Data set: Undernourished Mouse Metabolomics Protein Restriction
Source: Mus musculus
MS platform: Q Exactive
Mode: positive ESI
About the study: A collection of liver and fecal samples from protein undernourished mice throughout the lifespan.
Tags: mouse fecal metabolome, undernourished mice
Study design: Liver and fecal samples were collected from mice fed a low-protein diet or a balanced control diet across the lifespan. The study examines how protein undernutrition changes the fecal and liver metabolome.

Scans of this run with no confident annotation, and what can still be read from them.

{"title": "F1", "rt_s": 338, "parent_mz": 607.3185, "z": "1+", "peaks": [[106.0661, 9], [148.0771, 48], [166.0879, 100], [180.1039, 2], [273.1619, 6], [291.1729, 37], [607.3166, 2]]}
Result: Ion formula probably C33H43N4O7+. Class: Tetrapyrroles and derivatives. This scan alone may not settle the call.
Annotated peaks: 106.0661 = C7H8N+; 148.0771 = C9H10NO+; 166.0879 = C9H12NO2+; 607.3166 = C33H43N4O7+ precursor

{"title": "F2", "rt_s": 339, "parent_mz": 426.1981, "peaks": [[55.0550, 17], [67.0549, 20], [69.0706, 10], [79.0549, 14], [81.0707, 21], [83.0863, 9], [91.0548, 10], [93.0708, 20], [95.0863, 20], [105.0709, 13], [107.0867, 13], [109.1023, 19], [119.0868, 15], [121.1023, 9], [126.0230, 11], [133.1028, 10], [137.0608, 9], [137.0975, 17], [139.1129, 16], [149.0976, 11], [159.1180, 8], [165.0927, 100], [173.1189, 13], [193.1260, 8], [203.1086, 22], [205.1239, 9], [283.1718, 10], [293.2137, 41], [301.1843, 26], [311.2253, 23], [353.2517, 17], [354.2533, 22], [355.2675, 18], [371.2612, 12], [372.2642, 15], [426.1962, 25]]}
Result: Ion formula probably C21H32NO6S+. This scan alone may not settle the call.
Annotated peaks: 55.0550 = C4H7+; 67.0549 = C5H7+; 69.0706 = C5H9+; 79.0549 = C6H7+; 81.0707 = C6H9+; 83.0863 = C6H11+; 91.0548 = C7H7+; 93.0708 = C7H9+; 95.0863 = C7H11+; 105.0709 = C8H9+; 107.0867 = C8H11+; 109.1023 = C8H13+; 119.0868 = C9H11+; 121.1023 = C9H13+; 126.0230 = C2H8NO3S+; 133.1028 = C10H13+; 137.0608 = C8H9O2+; 137.0975 = C9H13O+; 139.1129 = C9H15O+; 149.0976 = C10H13O+; 159.1180 = C12H15+; 173.1189 = C9H17O3+; 193.1260 = C9H21O2S+; 293.2137 = C18H29O3+ loss of C3H3NO3S; 301.1843 = C16H29O3S+ loss of C5H3NO3; 311.2253 = C18H31O4+ loss of C3HNO2S; 426.1962 = C21H32NO6S+ precursor

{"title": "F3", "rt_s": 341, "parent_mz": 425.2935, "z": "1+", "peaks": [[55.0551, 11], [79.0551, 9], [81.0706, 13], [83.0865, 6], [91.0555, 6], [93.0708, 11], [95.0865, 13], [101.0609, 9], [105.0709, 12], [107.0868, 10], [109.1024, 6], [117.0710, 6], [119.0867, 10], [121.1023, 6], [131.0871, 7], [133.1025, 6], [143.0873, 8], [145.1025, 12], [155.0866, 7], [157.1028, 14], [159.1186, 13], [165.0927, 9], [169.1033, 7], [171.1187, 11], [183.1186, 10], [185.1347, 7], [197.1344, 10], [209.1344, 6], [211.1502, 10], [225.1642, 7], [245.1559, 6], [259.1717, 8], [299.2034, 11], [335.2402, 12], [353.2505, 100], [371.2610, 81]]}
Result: Likely formula C24H40O6 ([M+H]+, ion C24H41O6+). Class: Steroids and steroid derivatives. This scan alone may not settle the call.
Annotated peaks: 55.0551 = C4H7+; 79.0551 = C6H7+; 81.0706 = C6H9+; 83.0865 = C6H11+; 91.0555 = C7H7+; 93.0708 = C7H9+; 95.0865 = C7H11+; 101.0609 = C5H9O2+; 105.0709 = C8H9+; 107.0868 = C8H11+; 109.1024 = C8H13+; 117.0710 = C9H9+; 119.0867 = C9H11+; 121.1023 = C9H13+; 131.0871 = C10H11+; 133.1025 = C10H13+; 143.0873 = C11H11+; 145.1025 = C11H13+; 155.0866 = C12H11+; 157.1028 = C12H13+; 159.1186 = C12H15+; 165.0927 = C10H13O2+; 169.1033 = C13H13+; 171.1187 = C13H15+; 183.1186 = C14H15+; 185.1347 = C14H17+; 197.1344 = C15H17+; 209.1344 = C16H17+; 211.1502 = C16H19+; 225.1642 = C17H21+; 353.2505 = C24H33O2+ loss of H8O4; 371.2610 = C24H35O3+ loss of 3 H2O
Chance of each structure for C24H40O6 [M+H]+: CC(CCC(=O)O)C1CCC2C3C(O)C(O)C4CC(O)CCC4(C)C3CC(O)C12C 0.14; CC(CCC(=O)O)C1(O)CCC2C3C(O)CC4CC(O)CCC4(C)C3CC(O)C21C 0.10; CC(CCC(=O)O)C1C(O)CC2C3C(O)CC4CC(O)CCC4(C)C3CC(O)C21C 0.07; 1beta-Hydroxycholic acid, CC(CCC(=O)O)C1CCC2C3C(O)CC4CC(O)CC(O)C4(C)C3CC(O)C12C 0.06; something else 0.63

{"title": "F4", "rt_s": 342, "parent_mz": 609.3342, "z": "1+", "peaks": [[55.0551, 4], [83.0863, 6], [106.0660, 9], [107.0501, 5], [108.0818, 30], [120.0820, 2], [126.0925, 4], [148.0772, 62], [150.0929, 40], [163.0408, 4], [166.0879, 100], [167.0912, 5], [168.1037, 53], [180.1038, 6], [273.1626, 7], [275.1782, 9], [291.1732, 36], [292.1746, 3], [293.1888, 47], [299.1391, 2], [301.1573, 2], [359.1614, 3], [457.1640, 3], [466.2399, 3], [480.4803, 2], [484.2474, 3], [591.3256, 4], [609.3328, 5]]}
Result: Likely formula C33H44N4O7 ([M+H]+, ion C33H45N4O7+). Class: Tetrapyrroles and derivatives. This scan alone may not settle the call.
Annotated peaks: 55.0551 = C4H7+; 83.0863 = C6H11+; 106.0660 = C7H8N+; 107.0501 = C7H7O+; 108.0818 = C7H10N+; 126.0925 = C7H12NO+; 148.0772 = C9H10NO+; 150.0929 = C9H12NO+; 163.0408 = C9H7O3+; 166.0879 = C9H12NO2+; 168.1037 = C9H14NO2+; 180.1038 = C10H14NO2+; 609.3328 = C33H45N4O7+ precursor

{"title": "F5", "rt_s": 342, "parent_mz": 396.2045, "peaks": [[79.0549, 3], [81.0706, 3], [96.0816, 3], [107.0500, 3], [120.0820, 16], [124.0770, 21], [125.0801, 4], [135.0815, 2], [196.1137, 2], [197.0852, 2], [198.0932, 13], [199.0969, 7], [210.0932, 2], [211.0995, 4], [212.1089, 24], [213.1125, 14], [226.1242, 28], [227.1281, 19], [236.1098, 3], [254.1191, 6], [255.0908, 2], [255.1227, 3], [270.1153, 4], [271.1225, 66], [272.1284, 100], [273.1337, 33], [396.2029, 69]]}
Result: Unassigned.

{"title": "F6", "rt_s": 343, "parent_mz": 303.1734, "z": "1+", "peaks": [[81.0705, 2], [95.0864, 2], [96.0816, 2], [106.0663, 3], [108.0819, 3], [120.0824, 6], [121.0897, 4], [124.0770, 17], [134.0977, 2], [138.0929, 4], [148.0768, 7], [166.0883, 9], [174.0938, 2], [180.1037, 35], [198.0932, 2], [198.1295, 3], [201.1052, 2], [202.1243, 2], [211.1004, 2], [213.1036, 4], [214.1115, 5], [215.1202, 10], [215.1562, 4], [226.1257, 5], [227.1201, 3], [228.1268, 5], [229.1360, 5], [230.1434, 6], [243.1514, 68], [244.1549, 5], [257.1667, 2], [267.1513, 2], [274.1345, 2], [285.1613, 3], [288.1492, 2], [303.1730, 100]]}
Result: Ion formula probably C17H23N2O3+. This scan alone may not settle the call.
Annotated peaks: 108.0819 = C7H10N+ loss of C10H13NO3; 120.0824 = C8H10N+ loss of C9H13NO3; 124.0770 = C7H10NO+ loss of C10H13NO2; 138.0929 = C8H12NO+ loss of C9H11NO2; 148.0768 = C9H10NO+ loss of C8H13NO2; 166.0883 = C9H12NO2+ loss of C8H11NO; 180.1037 = C10H14NO2+ loss of C7H9NO; 198.1295 = C14H16N+ loss of C3H7NO3; 213.1036 = C13H13N2O+ loss of C4H10O2; 215.1202 = C13H15N2O+ loss of C4H8O2; 215.1562 = C14H19N2+ loss of C3H4O3; 226.1257 = C15H16NO+ loss of C2H7NO2; 229.1360 = C14H17N2O+ loss of C3H6O2; 243.1514 = C15H19N2O+ loss of C2H4O2; 303.1730 = C17H23N2O3+ precursor

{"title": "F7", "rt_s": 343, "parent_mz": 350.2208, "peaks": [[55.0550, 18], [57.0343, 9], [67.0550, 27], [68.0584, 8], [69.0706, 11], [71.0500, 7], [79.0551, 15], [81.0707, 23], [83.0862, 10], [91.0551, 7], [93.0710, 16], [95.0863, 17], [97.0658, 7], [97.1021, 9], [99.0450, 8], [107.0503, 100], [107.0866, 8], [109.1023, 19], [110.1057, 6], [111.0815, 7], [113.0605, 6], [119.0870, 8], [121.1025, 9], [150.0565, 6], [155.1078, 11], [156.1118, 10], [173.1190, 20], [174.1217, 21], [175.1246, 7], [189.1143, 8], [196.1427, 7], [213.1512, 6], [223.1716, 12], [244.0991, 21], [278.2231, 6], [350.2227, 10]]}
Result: By mass alone: 121.1025 C9H13+, 109.1023 C8H13+, 107.0866 C8H11+, 97.1021 C7H13+, 95.0863 C7H11+, 93.0710 C7H9+, 83.0862 C6H11+, 81.0707 C6H9+, 79.0551 C6H7+, 69.0706 C5H9+, 67.0550 C5H7+, 57.0343 C3H5O+, 55.0550 C4H7+. Tentative formulas, best first: C16H32NO7+, score 0.15.

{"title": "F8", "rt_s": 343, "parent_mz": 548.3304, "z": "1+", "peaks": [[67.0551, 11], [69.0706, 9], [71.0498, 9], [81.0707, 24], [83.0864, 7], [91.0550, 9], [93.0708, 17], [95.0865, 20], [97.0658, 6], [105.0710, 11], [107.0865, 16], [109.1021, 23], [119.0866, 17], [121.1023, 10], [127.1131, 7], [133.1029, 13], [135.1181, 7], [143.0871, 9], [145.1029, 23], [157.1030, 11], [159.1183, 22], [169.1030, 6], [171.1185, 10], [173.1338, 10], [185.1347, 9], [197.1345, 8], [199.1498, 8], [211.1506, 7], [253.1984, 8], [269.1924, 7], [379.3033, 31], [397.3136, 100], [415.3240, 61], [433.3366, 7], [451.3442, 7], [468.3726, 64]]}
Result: Composition C27H50NO8S+; not identified further. Class: Steroids and steroid derivatives. This scan alone may not settle the call.
Annotated peaks: 67.0551 = C5H7+; 69.0706 = C5H9+; 71.0498 = C4H7O+; 81.0707 = C6H9+; 83.0864 = C6H11+; 91.0550 = C7H7+; 93.0708 = C7H9+; 95.0865 = C7H11+; 97.0658 = C6H9O+; 105.0710 = C8H9+; 107.0865 = C8H11+; 109.1021 = C8H13+; 119.0866 = C9H11+; 121.1023 = C9H13+; 127.1131 = C8H15O+; 135.1181 = C10H15+; 143.0871 = C11H11+; 159.1183 = C12H15+; 173.1338 = C13H17+; 397.3136 = C24H45O2S+ loss of C3H5NO6; 415.3240 = C24H47O3S+ loss of C3H3NO5; 433.3366 = C24H49O4S+ loss of C3HNO4; 451.3442 = C27H47O5+ loss of H3NO3S; 468.3726 = C27H50NO5+ loss of SO3

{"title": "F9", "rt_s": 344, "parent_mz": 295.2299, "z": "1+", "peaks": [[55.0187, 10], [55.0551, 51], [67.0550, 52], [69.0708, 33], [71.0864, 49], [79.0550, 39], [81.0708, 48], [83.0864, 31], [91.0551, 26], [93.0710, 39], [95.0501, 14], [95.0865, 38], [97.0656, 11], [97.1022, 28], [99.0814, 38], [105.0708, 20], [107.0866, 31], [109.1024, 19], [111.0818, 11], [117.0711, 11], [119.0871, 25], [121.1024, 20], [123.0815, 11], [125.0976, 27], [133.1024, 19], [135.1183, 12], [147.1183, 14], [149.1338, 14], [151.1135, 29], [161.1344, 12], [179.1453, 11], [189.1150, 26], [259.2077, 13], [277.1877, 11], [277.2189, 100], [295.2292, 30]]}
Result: Likely formula C18H30O3 ([M+H]+, ion C18H31O3+).
Annotated peaks: 55.0187 = C3H3O+; 55.0551 = C4H7+; 67.0550 = C5H7+; 69.0708 = C5H9+; 71.0864 = C5H11+; 79.0550 = C6H7+; 81.0708 = C6H9+; 83.0864 = C6H11+; 91.0551 = C7H7+; 93.0710 = C7H9+; 95.0501 = C6H7O+; 95.0865 = C7H11+; 97.0656 = C6H9O+ loss of C12H22O2; 97.1022 = C7H13+ loss of C11H18O3; 99.0814 = C6H11O+ loss of C12H20O2; 105.0708 = C8H9+ loss of C10H22O3; 107.0866 = C8H11+ loss of C10H20O3; 109.1024 = C8H13+ loss of C10H18O3; 111.0818 = C7H11O+ loss of C11H20O2; 117.0711 = C9H9+ loss of C9H22O3; 119.0871 = C9H11+ loss of C9H20O3; 121.1024 = C9H13+ loss of C9H18O3; 123.0815 = C8H11O+ loss of C10H20O2; 125.0976 = C8H13O+ loss of C10H18O2; 133.1024 = C10H13+ loss of C8H18O3; 135.1183 = C10H15+ loss of C8H16O3; 147.1183 = C11H15+ loss of C7H16O3; 149.1338 = C11H17+ loss of C7H14O3; 151.1135 = C10H15O+ loss of C8H16O2; 161.1344 = C12H17+ loss of C6H14O3; 179.1453 = C12H19O+ loss of C6H12O2; 259.2077 = C18H27O+ loss of 2 H2O; 277.2189 = C18H29O2+ loss of H2O; 295.2292 = C18H31O3+ precursor

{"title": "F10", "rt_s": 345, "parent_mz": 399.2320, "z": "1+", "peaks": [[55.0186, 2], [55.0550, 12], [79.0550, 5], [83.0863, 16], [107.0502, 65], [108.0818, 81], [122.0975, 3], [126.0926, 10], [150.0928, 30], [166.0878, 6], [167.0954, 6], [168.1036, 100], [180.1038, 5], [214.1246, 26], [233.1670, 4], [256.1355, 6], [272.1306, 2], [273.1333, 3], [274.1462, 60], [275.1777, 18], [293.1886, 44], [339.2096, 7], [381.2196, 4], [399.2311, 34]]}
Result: Likely formula C23H30N2O4 ([M+H]+, ion C23H31N2O4+). This scan alone may not settle the call.
Annotated peaks: 55.0550 = C4H7+; 79.0550 = C6H7+; 83.0863 = C6H11+; 107.0502 = C7H7O+; 108.0818 = C7H10N+; 126.0926 = C7H12NO+; 150.0928 = C9H12NO+; 166.0878 = C9H12NO2+; 168.1036 = C9H14NO2+; 180.1038 = C10H14NO2+; 214.1246 = C14H16NO+ loss of C9H15NO3; 256.1355 = C16H18NO2+ loss of C7H13NO2; 274.1462 = C16H20NO3+ loss of C7H11NO; 339.2096 = C21H27N2O2+ loss of C2H4O2; 381.2196 = C23H29N2O3+ loss of H2O; 399.2311 = C23H31N2O4+ precursor

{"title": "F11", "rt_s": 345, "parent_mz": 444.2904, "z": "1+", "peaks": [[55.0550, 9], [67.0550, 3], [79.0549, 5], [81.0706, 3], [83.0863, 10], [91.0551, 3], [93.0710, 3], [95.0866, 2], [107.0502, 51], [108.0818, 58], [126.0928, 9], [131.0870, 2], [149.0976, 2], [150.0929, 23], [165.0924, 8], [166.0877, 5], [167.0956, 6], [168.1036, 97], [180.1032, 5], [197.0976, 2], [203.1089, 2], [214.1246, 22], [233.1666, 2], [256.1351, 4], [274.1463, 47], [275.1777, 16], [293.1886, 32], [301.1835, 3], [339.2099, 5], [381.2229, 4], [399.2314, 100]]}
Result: Losses from the precursor: C2H7N to 399.2314. Tentative formulas, best first: C30H38NO2+, score 0.55; C22H42N3O4S+, score 0.15. Assuming C30H38NO2+: peaks explained: 399.2314 C28H31O2+, 339.2099 C26H27+, 293.1886 C21H25O+, 275.1777 C21H23+, 214.1246 C14H16NO+, 180.1032 C10H14NO2+, 168.1036 C9H14NO2+, 166.0877 C9H12NO2+, 165.0924 C10H13O2+, 150.0929 C9H12NO+, 126.0928 C7H12NO+, 108.0818 C7H10N+, 107.0502 C7H7O+, 83.0863 C6H11+, 79.0549 C6H7+, 55.0550 C4H7+.

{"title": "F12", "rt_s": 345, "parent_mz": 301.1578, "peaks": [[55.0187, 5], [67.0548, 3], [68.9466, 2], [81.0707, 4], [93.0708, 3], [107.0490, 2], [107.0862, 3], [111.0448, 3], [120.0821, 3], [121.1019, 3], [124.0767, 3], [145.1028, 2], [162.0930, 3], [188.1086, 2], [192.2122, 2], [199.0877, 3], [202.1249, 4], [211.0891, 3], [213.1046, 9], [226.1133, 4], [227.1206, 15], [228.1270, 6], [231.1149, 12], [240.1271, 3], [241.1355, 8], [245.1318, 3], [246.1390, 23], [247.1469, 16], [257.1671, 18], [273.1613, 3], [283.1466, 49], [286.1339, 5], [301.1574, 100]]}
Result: Losses from the precursor: H2O to 283.1466, CO2 to 257.1671, C2H4O2 to 241.1355. Tentative formulas, best first: C15H26O4P+, score 0.66; C17H21N2O3+, score 0.22. If right, neutral C15H25O4P, [M+H]+. Assuming C15H26O4P+: assigned ions: 283.1466 C15H24O3P+, 273.1613 C14H26O3P+, 247.1469 C12H24O3P+, 245.1318 C12H22O3P+, 231.1149 C11H20O3P+, 145.1028 C11H13+, 121.1019 C9H13+, 107.0862 C8H11+, 93.0708 C7H9+, 81.0707 C6H9+, 67.0548 C5H7+, 55.0187 C3H3O+.

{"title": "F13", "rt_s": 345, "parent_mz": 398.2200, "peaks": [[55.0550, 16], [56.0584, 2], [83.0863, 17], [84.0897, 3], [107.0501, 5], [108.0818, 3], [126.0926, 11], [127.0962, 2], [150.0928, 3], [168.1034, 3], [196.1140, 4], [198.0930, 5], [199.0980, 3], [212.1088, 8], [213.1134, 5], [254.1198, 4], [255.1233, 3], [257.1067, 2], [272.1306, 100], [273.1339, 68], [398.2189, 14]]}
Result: Ion formula probably C23H29N2O4+. The selected precursor is its M+1 isotope peak.

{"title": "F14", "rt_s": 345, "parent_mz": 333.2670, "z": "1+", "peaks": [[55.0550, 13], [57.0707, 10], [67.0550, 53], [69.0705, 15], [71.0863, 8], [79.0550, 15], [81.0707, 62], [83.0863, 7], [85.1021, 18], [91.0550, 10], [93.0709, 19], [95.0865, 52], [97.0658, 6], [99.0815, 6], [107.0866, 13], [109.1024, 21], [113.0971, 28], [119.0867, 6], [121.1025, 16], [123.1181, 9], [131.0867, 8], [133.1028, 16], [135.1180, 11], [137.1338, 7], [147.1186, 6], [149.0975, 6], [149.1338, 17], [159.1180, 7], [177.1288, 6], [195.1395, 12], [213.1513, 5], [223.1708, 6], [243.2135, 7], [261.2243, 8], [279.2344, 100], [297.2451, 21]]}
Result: Ion formula probably C18H37O5+. Another ion of the same compound would help confirm this.
Annotated peaks: 55.0550 = C4H7+; 57.0707 = C4H9+; 67.0550 = C5H7+; 69.0705 = C5H9+; 71.0863 = C5H11+; 79.0550 = C6H7+; 81.0707 = C6H9+; 83.0863 = C6H11+; 85.1021 = C6H13+; 91.0550 = C7H7+; 93.0709 = C7H9+; 95.0865 = C7H11+; 97.0658 = C6H9O+; 99.0815 = C6H11O+; 107.0866 = C8H11+; 109.1024 = C8H13+; 113.0971 = C7H13O+; 119.0867 = C9H11+; 121.1025 = C9H13+; 123.1181 = C9H15+; 131.0867 = C10H11+; 133.1028 = C10H13+; 135.1180 = C10H15+ loss of C8H22O5; 137.1338 = C10H17+ loss of C8H20O5; 147.1186 = C11H15+ loss of C7H22O5; 149.0975 = C10H13O+ loss of C8H24O4; 149.1338 = C11H17+ loss of C7H20O5; 159.1180 = C12H15+ loss of C6H22O5; 177.1288 = C12H17O+ loss of C6H20O4; 243.2135 = C18H27+ loss of H10O5; 261.2243 = C18H29O+ loss of H8O4; 279.2344 = C18H31O2+ loss of 3 H2O; 297.2451 = C18H33O3+ loss of 2 H2O

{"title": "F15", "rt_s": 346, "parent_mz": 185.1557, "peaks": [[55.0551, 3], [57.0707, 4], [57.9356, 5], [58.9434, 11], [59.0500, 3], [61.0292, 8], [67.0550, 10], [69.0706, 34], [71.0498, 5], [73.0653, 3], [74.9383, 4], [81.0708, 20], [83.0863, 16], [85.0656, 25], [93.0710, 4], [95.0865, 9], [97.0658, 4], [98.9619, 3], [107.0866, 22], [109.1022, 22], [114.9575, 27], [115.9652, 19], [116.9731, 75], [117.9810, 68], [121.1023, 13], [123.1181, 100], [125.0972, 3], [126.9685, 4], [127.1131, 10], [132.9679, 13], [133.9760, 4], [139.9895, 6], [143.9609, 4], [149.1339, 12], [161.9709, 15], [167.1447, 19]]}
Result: Likely formula C11H20O2 ([M+H]+, ion C11H21O2+).
Annotated peaks: 57.0707 = C4H9+ loss of C7H12O2; 61.0292 = C2H5O2+ loss of C9H16; 67.0550 = C5H7+ loss of C6H14O2; 69.0706 = C5H9+ loss of C6H12O2; 71.0498 = C4H7O+ loss of C7H14O; 81.0708 = C6H9+ loss of C5H12O2; 83.0863 = C6H11+ loss of C5H10O2; 85.0656 = C5H9O+ loss of C6H12O; 93.0710 = C7H9+ loss of C4H12O2; 95.0865 = C7H11+ loss of C4H10O2; 97.0658 = C6H9O+ loss of C5H12O; 107.0866 = C8H11+ loss of C3H10O2; 109.1022 = C8H13+ loss of C3H8O2; 121.1023 = C9H13+ loss of C2H8O2; 123.1181 = C9H15+ loss of C2H6O2; 127.1131 = C8H15O+ loss of C3H6O; 149.1339 = C11H17+ loss of 2 H2O; 167.1447 = C11H19O+ loss of H2O

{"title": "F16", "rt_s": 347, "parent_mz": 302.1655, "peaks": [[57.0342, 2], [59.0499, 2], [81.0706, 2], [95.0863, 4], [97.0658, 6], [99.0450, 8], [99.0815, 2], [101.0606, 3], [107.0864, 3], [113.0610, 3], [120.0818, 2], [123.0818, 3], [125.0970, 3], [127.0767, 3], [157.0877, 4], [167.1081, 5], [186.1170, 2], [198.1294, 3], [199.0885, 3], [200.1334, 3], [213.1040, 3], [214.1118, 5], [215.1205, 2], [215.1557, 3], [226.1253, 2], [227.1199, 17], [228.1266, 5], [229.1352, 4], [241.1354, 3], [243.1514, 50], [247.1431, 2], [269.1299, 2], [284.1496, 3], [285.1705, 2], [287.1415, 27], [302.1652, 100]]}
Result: By mass alone: 107.0864 C8H11+, 95.0863 C7H11+.
